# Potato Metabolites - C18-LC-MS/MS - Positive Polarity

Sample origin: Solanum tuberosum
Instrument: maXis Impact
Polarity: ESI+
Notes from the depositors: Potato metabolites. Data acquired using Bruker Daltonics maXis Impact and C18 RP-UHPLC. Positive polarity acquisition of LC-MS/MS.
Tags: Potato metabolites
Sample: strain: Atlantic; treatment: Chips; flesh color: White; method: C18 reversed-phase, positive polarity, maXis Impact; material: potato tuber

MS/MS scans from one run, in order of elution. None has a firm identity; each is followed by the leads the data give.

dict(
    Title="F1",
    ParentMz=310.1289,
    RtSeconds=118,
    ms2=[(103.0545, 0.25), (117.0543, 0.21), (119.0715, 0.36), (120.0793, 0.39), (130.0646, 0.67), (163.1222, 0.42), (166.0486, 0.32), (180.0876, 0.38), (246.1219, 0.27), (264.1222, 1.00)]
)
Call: Best ion formula, uncertain: C15H20NO6+.

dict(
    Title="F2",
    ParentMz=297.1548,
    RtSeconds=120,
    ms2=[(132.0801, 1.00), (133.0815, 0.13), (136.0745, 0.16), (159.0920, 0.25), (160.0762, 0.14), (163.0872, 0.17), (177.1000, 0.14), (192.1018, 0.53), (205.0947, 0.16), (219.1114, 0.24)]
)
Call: No formula scored well. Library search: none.

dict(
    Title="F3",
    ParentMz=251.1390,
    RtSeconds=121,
    ms2=[(117.0339, 0.14, "C8H5O+ loss of C5H14N2O2"), (135.0434, 0.36, "C8H7O2+ loss of C5H12N2O"), (136.0466, 0.08), (145.0287, 0.33), (163.0391, 1.00, "C9H7O3+ caffeoyl acylium"), (164.0415, 0.15), (175.1219, 0.13, "C11H15N2+ loss of C2H4O3"), (187.1232, 0.12, "C12H15N2+ loss of CH2O2 + H2O"), (204.1260, 0.10), (235.1440, 0.13)]
)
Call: Likely Caffeoyl putrescin, NCCCCNC(=O)C=Cc1ccc(O)c(O)c1 (C13H18N2O3, [M+H]+). Class: Cinnamic acids and derivatives. Confidence 0.83.
Structure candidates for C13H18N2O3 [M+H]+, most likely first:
Caffeoyl putrescin, NCCCCNC(=O)C=Cc1ccc(O)c(O)c1 83%
other 17%

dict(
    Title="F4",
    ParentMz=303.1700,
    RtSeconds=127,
    ms2=[(103.0533, 0.15, "C8H7+"), (105.0697, 1.00, "C8H9+ loss of C9H14N2O3"), (106.0732, 0.20), (137.0786, 0.04), (163.0836, 0.06), (175.0895, 0.04), (213.1374, 0.10, "C14H17N2+ loss of C3H6O3"), (219.1139, 0.04, "C12H15N2O2+ loss of C5H8O"), (223.1056, 0.04), (303.1701, 0.33, "C17H23N2O3+ precursor")]
)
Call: Best ion formula, uncertain: C17H23N2O3+. Confidence 0.60.

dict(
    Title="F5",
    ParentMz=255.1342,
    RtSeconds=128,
    ms2=[(134.0964, 1.00, "C9H12N+ loss of C3H7NO4"), (145.0764, 0.19, "C9H9N2+ loss of C3H10O4"), (146.0949, 0.29), (147.0917, 0.21), (149.0711, 0.24, "C8H9N2O+ loss of C4H10O3"), (161.1083, 0.18, "C10H13N2+ loss of C2H6O4"), (163.0849, 0.22), (191.0818, 0.34, "C10H11N2O2+ loss of C2H8O2"), (191.1185, 0.23, "C11H15N2O+ loss of CH2O2 + H2O"), (192.1001, 0.22)]
)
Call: Ion C12H19N2O4+, likely [M+H]+ of C12H18N2O4; structure open. Confidence 0.89.

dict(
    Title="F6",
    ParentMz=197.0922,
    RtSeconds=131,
    ms2=[(80.0494, 0.15, "C5H6N+ loss of C4H7NO3"), (94.0317, 0.29), (108.0797, 0.41, "C7H10N+ loss of C2H3NO3"), (117.0547, 0.15, "C5H9O3+ loss of C4H4N2"), (118.0647, 0.35, "C8H8N+ loss of CH5NO3"), (119.0676, 0.20), (136.0750, 1.00, "C8H10NO+ loss of CH3NO2"), (137.0822, 0.19, "C8H11NO+•"), (154.0854, 0.16, "C8H12NO2+ loss of HNCO"), (162.0551, 0.49, "C9H8NO2+ loss of H2O + NH3")]
)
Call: Ion C9H13N2O3+, likely [M+H]+ of C9H12N2O3; structure open. Confidence 0.84.

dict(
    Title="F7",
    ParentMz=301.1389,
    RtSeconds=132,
    ms2=[(148.0986, 0.37, "C9H12N2+•"), (149.1046, 0.23), (164.0935, 1.00, "C9H12N2O+•"), (165.1000, 0.32), (177.1019, 0.83, "C10H13N2O+ loss of C3H8O5"), (205.0955, 0.33, "C11H13N2O2+ loss of C2H8O4"), (207.1127, 0.23, "C11H15N2O2+ loss of C2H6O4"), (219.1124, 0.36, "C12H15N2O2+ loss of CH6O4"), (223.1076, 0.43, "C11H15N2O3+ loss of C2H6O3"), (301.1392, 0.57, "C13H21N2O6+ precursor")]
)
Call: Best ion formula, uncertain: C13H21N2O6+. A better scan would help confirm this. Confidence 0.90.

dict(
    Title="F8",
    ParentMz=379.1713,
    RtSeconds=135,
    ms2=[(132.0816, 0.21, "C9H10N+"), (163.0497, 0.30, "C8H7N2O2+"), (205.0961, 0.94, "C11H13N2O2+ loss of C5H10N4O3"), (231.1135, 0.28, "C13H15N2O2+ loss of C3H8N4O3"), (264.1454, 0.36, "C12H18N5O2+ loss of C4H5NO3"), (290.1620, 0.21, "C14H20N5O2+ loss of C2H3NO3"), (303.0968, 0.56), (320.1227, 0.21, "C15H18N3O5+ loss of CH5N3"), (362.1466, 1.00, "C16H20N5O5+ loss of NH3"), (379.1715, 0.28, "C16H23N6O5+ precursor")]
)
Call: Ion C16H23N6O5+, likely [M+H]+ of C16H22N6O5; structure open. Confidence 0.80.

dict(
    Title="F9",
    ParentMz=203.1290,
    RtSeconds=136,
    ms2=[(81.0440, 0.17, "C4H5N2+ loss of C7H10N2"), (82.0533, 0.20), (121.0739, 0.31), (122.0841, 0.78, "C7H10N2+•"), (123.0912, 0.43, "C7H11N2+ loss of C4H4N2"), (135.0912, 0.25, "C8H11N2+ loss of C3H4N2"), (159.0939, 0.10), (160.0918, 0.11), (188.1034, 0.10), (203.1296, 1.00, "C11H15N4+ precursor")]
)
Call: Ion C11H15N4+, likely [M+H]+ of C11H14N4; structure open. Confidence 0.81.

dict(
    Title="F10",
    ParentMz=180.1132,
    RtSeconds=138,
    ms2=[(107.0593, 0.12, "C6H7N2+ loss of C3H7NO"), (108.0683, 0.07), (120.0680, 0.12, "C7H8N2+•"), (121.0763, 0.15, "C7H9N2+ loss of C2H5NO"), (122.0832, 0.07), (133.0745, 0.07), (134.0838, 0.05), (135.0914, 1.00, "C8H11N2+ loss of CH3NO"), (136.0980, 0.40), (163.0877, 0.13, "C9H11N2O+ loss of NH3")]
)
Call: Ion C9H14N3O+, likely [M+H]+ of C9H13N3O; structure open. Confidence 0.81.

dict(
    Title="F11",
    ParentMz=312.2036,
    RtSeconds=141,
    ms2=[(162.1150, 0.16, "C10H14N2+•"), (163.1230, 0.65, "C10H15N2+ loss of C4H11N3O3"), (175.1232, 0.23, "C11H15N2+ loss of C3H11N3O3"), (189.1384, 0.16, "C12H17N2+ loss of C2H9N3O3"), (205.1339, 0.15, "C12H17N2O+ loss of C2H9N3O2"), (217.1335, 0.39, "C13H17N2O+ loss of CH9N3O2"), (235.1443, 0.30, "C13H19N2O2+ loss of CH7N3O"), (253.1546, 1.00, "C13H21N2O3+ loss of CH5N3"), (260.1389, 0.21), (312.2036, 0.23, "C14H26N5O3+ precursor")]
)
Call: Best ion formula, uncertain: C14H26N5O3+. Confidence 0.59.

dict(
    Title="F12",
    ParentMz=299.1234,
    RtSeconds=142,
    ms2=[(148.0761, 0.20, "C9H10NO+ loss of C4H9NO5"), (166.0861, 0.18, "C9H12NO2+ loss of C4H7NO4"), (178.0857, 0.56, "C10H12NO2+ loss of C3H7NO4"), (194.0811, 1.00, "C10H12NO3+ loss of C3H7NO3"), (204.0649, 0.24, "C11H10NO3+ loss of C2H9NO3"), (221.0923, 0.21, "C11H13N2O3+ loss of C2H6O3"), (222.0763, 0.50, "C11H12NO4+ loss of C2H7NO2"), (236.0914, 0.19, "C12H14NO4+ loss of CH5NO2"), (246.0772, 0.24, "C13H12NO4+ loss of 2 H2O + NH3"), (264.0869, 0.25, "C13H14NO5+ loss of H2O + NH3")]
)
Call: Best ion formula, uncertain: C13H19N2O6+. Confidence 0.81.

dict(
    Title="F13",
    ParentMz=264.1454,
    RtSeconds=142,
    ms2=[(98.0583, 0.16), (108.0465, 0.11), (120.0441, 0.24, "C7H6NO+ loss of C5H12N4O"), (135.0536, 0.26, "C5H5N5+•"), (148.0771, 0.16), (163.0497, 0.73, "C8H7N2O2+ loss of C4H11N3"), (177.0986, 0.24), (204.1133, 0.15, "C11H14N3O+ loss of CH4N2O"), (205.0981, 1.00, "C11H13N2O2+ loss of CH5N3"), (221.1310, 0.13)]
)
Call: Best ion formula, uncertain: C12H18N5O2+. Confidence 0.66.

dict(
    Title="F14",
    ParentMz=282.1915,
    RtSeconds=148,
    ms2=[(133.0766, 0.30, "C8H9N2+ loss of C5H15N3O2"), (151.0862, 0.37, "C8H11N2O+ loss of C5H13N3O"), (161.1080, 0.22, "C10H13N2+ loss of C3H11N3O2"), (173.1079, 0.26, "C11H13N2+ loss of C2H11N3O2"), (187.1207, 0.27), (205.1329, 0.74, "C12H17N2O+ loss of CH7N3O"), (221.1260, 0.25, "C10H15N5O+•"), (223.1442, 1.00, "C12H19N2O2+ loss of CH5N3"), (230.1322, 0.21), (282.1895, 0.23, "C13H24N5O2+ precursor")]
)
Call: Best ion formula, uncertain: C13H24N5O2+. Confidence 0.65.

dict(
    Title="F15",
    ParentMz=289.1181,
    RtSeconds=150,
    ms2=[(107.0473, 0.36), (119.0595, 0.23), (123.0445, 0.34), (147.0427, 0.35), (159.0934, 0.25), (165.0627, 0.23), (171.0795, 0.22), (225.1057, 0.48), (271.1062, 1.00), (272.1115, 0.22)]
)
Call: Ion C15H17N2O4+, likely [M+H]+ of C15H16N2O4; structure open.

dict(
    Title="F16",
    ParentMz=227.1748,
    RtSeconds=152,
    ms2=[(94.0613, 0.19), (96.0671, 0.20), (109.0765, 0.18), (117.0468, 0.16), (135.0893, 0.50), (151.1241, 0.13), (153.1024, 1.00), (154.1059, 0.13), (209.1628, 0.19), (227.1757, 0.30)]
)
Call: Ion C12H23N2O2+, likely [M+H]+ of C12H22N2O2; structure open.

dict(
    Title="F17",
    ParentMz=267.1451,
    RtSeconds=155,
    ms2=[(80.0494, 0.24, "C5H6N+ loss of C7H13N3O3"), (120.0808, 0.59, "C8H10N+ loss of C4H9N3O3"), (122.0954, 1.00, "C8H12N+ loss of C4H7N3O3"), (147.0919, 0.31), (164.1149, 0.30), (165.1001, 0.42), (166.0861, 0.89, "C9H12NO2+ loss of C3H7N3O"), (181.1422, 0.61), (191.0804, 0.66, "C10H11N2O2+ loss of C2H8N2O"), (208.1074, 0.35, "C10H14N3O2+ loss of C2H5NO")]
)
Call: Ion C12H19N4O3+, likely [M+H]+ of C12H18N4O3; structure open. Confidence 0.73.

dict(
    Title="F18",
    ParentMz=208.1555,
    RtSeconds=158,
    ms2=[(107.0597, 0.13, "C6H7N2+ loss of C4H11N3"), (108.0679, 0.14, "C6H8N2+•"), (121.0745, 0.06), (123.0527, 0.04), (123.0858, 0.04), (125.0726, 0.06), (133.0745, 0.07), (147.0907, 0.06), (149.1069, 1.00, "C9H13N2+ loss of CH5N3"), (150.1103, 0.10)]
)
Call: Best ion formula, uncertain: C10H18N5+. The call may need more than this one scan. Confidence 0.75.

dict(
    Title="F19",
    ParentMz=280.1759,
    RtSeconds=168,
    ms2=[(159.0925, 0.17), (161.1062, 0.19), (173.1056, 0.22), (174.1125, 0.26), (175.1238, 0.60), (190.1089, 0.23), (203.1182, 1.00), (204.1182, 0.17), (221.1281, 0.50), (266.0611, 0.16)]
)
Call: No formula scored well. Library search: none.

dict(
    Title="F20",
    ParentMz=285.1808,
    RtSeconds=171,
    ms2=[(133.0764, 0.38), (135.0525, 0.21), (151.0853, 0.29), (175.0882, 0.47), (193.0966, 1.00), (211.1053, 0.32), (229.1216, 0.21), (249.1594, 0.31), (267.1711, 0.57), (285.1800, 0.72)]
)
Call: Losses from the precursor: H2O to 267.1711, 2 H2O to 249.1594. No formula scored well. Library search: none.

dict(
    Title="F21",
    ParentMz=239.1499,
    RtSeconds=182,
    ms2=[(91.0528, 0.09), (94.0657, 0.12, "C6H8N+ loss of C5H11N3O2"), (108.0429, 0.11, "C4H4N4+•"), (119.0705, 0.12), (120.0792, 0.09), (132.0807, 0.12, "C9H10N+ loss of C2H9N3O2"), (134.0957, 1.00, "C9H12N+ loss of C2H7N3O2"), (135.1000, 0.23), (161.1068, 0.26, "C10H13N2+ loss of CH6N2O2"), (162.0933, 0.15)]
)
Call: Best ion formula, uncertain: C11H19N4O2+. The call may need more than this one scan. Confidence 0.59.

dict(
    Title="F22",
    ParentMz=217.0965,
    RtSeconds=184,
    ms2=[(94.0637, 0.06), (103.0584, 0.05), (108.0722, 0.06), (115.0542, 0.08, "C9H7+ loss of C3H6N2O2"), (121.0734, 0.05), (128.0613, 0.15, "C10H8+•"), (142.0669, 0.08), (143.0706, 0.22), (144.0801, 1.00, "C10H10N+ loss of C2H3NO2"), (145.0826, 0.17)]
)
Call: Ion C12H13N2O2+, likely [M+H]+ of C12H12N2O2; structure open. Confidence 0.87.

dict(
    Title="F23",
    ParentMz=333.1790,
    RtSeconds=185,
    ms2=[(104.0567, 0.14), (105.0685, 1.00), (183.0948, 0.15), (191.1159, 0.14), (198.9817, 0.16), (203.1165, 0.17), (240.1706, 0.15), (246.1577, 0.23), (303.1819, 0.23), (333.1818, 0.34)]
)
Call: No formula scored well. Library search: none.

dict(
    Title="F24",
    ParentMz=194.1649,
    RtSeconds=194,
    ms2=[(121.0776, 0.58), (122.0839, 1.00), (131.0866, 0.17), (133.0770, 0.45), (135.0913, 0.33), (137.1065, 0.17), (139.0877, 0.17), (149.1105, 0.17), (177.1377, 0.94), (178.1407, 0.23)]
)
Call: The ion is C11H20N3+. A better scan would help confirm this.

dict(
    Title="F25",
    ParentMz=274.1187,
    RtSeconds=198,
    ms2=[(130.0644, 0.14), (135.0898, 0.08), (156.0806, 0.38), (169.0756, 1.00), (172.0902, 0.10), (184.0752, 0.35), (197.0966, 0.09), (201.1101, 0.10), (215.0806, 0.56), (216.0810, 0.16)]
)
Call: Candidate ion formulas, none certain: C14H16N3O3+, score 0.77. If right, neutral C14H15N3O3, [M+H]+. Under C14H16N3O3+: main product ions: 215.0806 C12H11N2O2+, 184.0752 C12H10NO+, 169.0756 C11H9N2+, 156.0806 C11H10N+, 130.0644 C9H8N+. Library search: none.

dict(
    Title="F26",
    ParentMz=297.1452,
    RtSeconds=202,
    ms2=[(149.1101, 0.34), (175.0846, 0.26), (177.1346, 0.30), (205.1349, 0.27, "C12H17N2O+ loss of C2H4O4"), (207.1100, 0.55), (213.1590, 0.33, "C11H21N2O2+ loss of C3O3"), (215.1198, 0.40), (233.1278, 0.58, "C13H17N2O2+ loss of CH2O2 + H2O"), (261.1237, 0.66, "C14H17N2O3+ loss of 2 H2O"), (279.1339, 1.00, "C14H19N2O4+ loss of H2O")]
)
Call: Best ion formula, uncertain: C14H21N2O5+. Confidence 0.60.

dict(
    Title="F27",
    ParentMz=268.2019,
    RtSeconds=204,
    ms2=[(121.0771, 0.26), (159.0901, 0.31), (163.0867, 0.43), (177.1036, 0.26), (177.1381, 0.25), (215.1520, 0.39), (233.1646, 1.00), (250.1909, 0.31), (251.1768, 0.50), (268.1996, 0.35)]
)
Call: Best ion formula, uncertain: C14H26N3O2+. This ion alone may not settle the call.

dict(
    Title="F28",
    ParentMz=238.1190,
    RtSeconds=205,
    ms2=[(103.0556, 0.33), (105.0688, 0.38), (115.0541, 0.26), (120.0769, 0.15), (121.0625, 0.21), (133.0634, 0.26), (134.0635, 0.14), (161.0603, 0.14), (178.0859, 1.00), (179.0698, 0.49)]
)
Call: By mass alone: 115.0541 C9H7+. Candidate ion formulas, none certain: C11H16N3O3+, score 0.37. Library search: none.

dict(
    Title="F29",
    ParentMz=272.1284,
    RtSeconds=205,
    ms2=[(87.0434, 0.06, "C4H7O2+ loss of C12H11NO"), (111.0477, 0.07), (148.0811, 0.08), (156.0804, 0.27, "C11H10N+ loss of C5H8O3"), (158.0930, 0.07), (162.0930, 0.08), (168.0775, 0.08), (186.0913, 1.00, "C12H12NO+ loss of C4H6O2"), (187.0970, 0.17), (272.1293, 0.21, "C16H18NO3+ precursor")]
)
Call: Ion C16H18NO3+, likely [M+H]+ of C16H17NO3; structure open. Confidence 0.85.

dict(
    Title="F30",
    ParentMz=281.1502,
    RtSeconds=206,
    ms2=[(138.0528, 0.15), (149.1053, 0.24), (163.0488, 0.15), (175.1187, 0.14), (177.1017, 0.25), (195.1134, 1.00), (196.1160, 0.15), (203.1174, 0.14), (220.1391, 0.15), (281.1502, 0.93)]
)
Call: Candidate ion formulas, none certain: C14H21N2O4+, score 0.67. If right, neutral C14H20N2O4, [M+H]+. Under C14H21N2O4+: fragment formulas: 203.1174 C12H15N2O+, 195.1134 C10H15N2O2+, 177.1017 C10H13N2O+. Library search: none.

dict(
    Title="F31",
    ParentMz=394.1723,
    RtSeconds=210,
    ms2=[(148.0739, 0.57), (175.0856, 0.43, "C10H11N2O+"), (191.0816, 1.00, "C10H11N2O2+"), (245.1277, 0.26, "C14H17N2O2+ loss of C3H7N3O4"), (288.1340, 0.52, "C15H18N3O3+ loss of C2H6N2O3"), (289.1205, 0.80), (316.1265, 0.24, "C11H18N5O6+ loss of C6H6"), (331.1415, 0.48, "C16H19N4O4+ loss of CH5NO2"), (359.1329, 0.24, "C17H19N4O5+ loss of H2O + NH3"), (394.1725, 0.76, "C17H24N5O6+ precursor")]
)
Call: Best ion formula, uncertain: C17H24N5O6+. Confidence 0.59.

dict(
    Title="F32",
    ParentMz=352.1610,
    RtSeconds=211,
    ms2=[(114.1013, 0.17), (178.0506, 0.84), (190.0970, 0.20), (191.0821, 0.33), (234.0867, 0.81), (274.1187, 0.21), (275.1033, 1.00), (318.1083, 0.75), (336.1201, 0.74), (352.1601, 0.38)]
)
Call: By mass alone: 114.1013 C5H12N3+. No formula scored well. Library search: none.

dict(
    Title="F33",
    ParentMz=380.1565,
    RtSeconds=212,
    ms2=[(160.0751, 0.19, "C10H10NO+"), (163.0499, 0.29, "C8H7N2O2+"), (205.0957, 0.23), (247.1088, 0.18, "C13H15N2O3+ loss of C3H7N3O3"), (275.1018, 0.17, "C14H15N2O4+ loss of C2H7N3O2"), (279.0623, 0.26, "C12H11N2O6+ loss of C4H11N3"), (320.1232, 0.17, "C15H18N3O5+ loss of CH4N2O"), (321.1085, 1.00, "C15H17N2O6+ loss of CH5N3"), (322.1103, 0.21), (380.1556, 0.48, "C16H22N5O6+ precursor")]
)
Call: Ion C16H22N5O6+, likely [M+H]+ of C16H21N5O6; structure open. Confidence 0.76.

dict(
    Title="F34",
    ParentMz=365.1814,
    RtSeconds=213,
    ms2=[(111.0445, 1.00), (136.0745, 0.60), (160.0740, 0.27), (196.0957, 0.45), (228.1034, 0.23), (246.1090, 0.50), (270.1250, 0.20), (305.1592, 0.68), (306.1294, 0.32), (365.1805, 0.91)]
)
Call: Losses from the precursor: C2H4O2 to 305.1592. No formula scored well. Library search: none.
